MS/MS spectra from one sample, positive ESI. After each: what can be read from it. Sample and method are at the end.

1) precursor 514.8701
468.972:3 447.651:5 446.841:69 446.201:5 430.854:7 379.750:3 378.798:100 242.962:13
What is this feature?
Reads as inorganic or metal-containing ion. Estimated probability 0.65. It comes off at 92 s.

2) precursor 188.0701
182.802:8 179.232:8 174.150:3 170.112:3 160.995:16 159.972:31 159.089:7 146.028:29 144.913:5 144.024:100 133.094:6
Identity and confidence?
Tentative composition C6H11ClN5+. Some main peaks are unassigned, so the spectrum may be mixed. It comes off at 702 s.

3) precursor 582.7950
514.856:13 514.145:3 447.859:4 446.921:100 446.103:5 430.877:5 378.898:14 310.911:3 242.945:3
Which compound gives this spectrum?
Reads as inorganic or metal-containing ion. Estimated probability 0.65. It comes off at 92 s.

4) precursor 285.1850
267.131:3 258.102:9 257.190:100[C18H25O+ loss of CO] 242.096:10 240.199:9 228.029:2 214.062:3 210.157:3 186.105:14 171.043:5[C11H7O2+ loss of C8H18]
Best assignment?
Tentative composition C19H25O2+. Estimated probability 0.63. It comes off at 206 s.

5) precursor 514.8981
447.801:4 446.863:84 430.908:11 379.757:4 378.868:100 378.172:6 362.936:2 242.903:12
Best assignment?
Reads as inorganic or metal-containing ion. Estimated probability 0.65. It comes off at 93 s.

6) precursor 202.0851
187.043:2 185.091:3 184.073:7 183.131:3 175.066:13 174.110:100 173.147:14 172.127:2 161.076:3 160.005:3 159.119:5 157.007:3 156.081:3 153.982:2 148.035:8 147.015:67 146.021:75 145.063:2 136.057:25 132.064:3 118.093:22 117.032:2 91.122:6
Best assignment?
Tentative composition C7H13ClN5+. Some main peaks are unassigned, so the spectrum may be mixed. It comes off at 165 s.

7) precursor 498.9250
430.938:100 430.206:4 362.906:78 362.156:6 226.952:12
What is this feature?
Reads as inorganic or metal-containing ion. Estimated probability 0.65. It comes off at 89 s.

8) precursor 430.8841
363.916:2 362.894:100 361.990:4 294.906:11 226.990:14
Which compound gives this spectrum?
Reads as inorganic or metal-containing ion. Estimated probability 0.65. It comes off at 89 s.

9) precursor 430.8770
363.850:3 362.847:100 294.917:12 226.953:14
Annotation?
Reads as inorganic or metal-containing ion. Estimated probability 0.65. It comes off at 88 s.

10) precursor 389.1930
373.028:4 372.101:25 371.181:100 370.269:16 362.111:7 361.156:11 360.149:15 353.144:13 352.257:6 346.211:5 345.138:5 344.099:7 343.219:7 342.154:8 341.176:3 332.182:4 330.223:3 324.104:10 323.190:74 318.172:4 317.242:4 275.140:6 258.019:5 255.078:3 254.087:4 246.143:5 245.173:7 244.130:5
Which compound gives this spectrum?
Tentative composition C20H30NaO6+. Some main peaks are unassigned, so the spectrum may be mixed. It comes off at 630 s.

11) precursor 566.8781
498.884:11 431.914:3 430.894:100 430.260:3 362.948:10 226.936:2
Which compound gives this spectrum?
Reads as inorganic or metal-containing ion. Estimated probability 0.65. It comes off at 89 s.

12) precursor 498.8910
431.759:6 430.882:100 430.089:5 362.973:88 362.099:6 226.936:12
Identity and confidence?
Reads as inorganic or metal-containing ion. Estimated probability 0.65. It comes off at 92 s.

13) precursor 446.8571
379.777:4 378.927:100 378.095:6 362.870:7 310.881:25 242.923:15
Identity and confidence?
Reads as inorganic or metal-containing ion. Estimated probability 0.65. It comes off at 92 s.

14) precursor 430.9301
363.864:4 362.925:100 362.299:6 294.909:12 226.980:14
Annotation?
Reads as inorganic or metal-containing ion. Estimated probability 0.65. It comes off at 89 s.

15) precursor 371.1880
354.163:36[C20H21FN3O2+ loss of NH3] 353.177:100[C20H22FN4O+ loss of H2O] 344.119:25 343.191:83[C19H24FN4O+ loss of CO] 327.056:5 326.240:13 325.118:27 323.196:7 315.126:17[C16H16FN4O2+ loss of C4H8] 311.242:7 305.165:6 300.099:4 299.210:8 298.143:5 297.181:18 274.174:4[C16H21FN3+ loss of C4H3NO2] 258.119:9 257.126:16[C15H17N2O2+ loss of C5H7FN2] 245.157:4 229.099:4 228.124:10 227.202:31 213.139:10 212.110:5[C11H15FNO2+ loss of C9H9N3] 207.064:14 206.109:69[C11H13FN3+ loss of C9H11NO2] 181.145:8 178.075:20
Best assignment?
Tentative composition C20H24FN4O2+. Estimated probability 0.57. It comes off at 734 s.

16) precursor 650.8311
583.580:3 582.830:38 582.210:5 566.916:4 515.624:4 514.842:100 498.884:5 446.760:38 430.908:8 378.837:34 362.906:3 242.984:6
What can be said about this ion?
Reads as inorganic or metal-containing ion. Estimated probability 0.65. It comes off at 92 s.

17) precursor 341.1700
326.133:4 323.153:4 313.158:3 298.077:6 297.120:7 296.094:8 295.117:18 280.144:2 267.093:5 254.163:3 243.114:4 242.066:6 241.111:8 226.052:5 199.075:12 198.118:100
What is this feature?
Tentative composition C16H25N2O6+. Some main peaks are unassigned, so the spectrum may be mixed. It comes off at 887 s.

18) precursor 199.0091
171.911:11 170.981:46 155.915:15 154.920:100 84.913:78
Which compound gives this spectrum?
Reads as inorganic or metal-containing ion. Estimated probability 0.65. It comes off at 80 s.

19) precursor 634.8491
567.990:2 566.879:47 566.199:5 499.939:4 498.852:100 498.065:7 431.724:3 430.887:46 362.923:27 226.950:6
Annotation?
Reads as inorganic or metal-containing ion. Estimated probability 0.65. It comes off at 92 s.

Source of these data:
Species: Trichophyton erinacei
MS platform: Orbitrap Fusion
Medium: Sabouraud dextrose broth
Extract: HP-20 resin, acetone eluate
Strain: IMI 101051
Material: culture broth extract
Dataset: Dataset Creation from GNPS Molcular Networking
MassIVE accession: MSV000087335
